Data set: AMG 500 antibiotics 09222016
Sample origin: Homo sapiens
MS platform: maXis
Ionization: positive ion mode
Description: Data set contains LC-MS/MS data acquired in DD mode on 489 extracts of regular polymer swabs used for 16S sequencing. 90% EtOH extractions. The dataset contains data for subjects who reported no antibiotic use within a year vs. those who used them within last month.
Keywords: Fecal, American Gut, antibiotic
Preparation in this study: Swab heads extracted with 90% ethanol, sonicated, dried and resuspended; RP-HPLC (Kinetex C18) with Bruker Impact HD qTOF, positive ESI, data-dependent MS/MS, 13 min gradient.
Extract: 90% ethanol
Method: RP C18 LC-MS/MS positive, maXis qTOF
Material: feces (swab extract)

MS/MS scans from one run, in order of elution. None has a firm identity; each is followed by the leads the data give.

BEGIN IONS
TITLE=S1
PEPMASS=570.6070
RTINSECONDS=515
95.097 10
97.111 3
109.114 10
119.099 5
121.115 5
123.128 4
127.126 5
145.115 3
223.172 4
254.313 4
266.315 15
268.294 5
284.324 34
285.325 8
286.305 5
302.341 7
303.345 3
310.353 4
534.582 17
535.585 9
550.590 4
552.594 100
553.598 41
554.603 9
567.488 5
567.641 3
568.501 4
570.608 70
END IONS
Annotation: Precursor loses H2O to 552.594, 2 H2O to 534.582.

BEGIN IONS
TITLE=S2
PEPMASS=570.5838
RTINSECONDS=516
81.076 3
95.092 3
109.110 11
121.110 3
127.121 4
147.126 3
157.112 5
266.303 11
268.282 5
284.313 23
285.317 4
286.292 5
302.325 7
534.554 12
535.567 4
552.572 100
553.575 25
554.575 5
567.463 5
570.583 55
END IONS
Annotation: Best ion formula, uncertain: C36H76NO3+.
Assigned peaks: 570.583 = C36H76NO3+ (precursor); 552.572 = C36H74NO2+ loss of H2O

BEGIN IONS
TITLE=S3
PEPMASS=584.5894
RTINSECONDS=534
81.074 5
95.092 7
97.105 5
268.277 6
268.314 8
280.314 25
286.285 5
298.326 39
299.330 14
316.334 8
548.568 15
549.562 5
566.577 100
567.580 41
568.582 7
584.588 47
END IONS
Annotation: Precursor loses H2O to 566.577, 2 H2O to 548.568.

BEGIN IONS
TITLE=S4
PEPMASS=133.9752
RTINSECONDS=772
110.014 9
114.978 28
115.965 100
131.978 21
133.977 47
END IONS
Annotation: Reads as inorganic or metal-containing ion. A better scan would help confirm this.
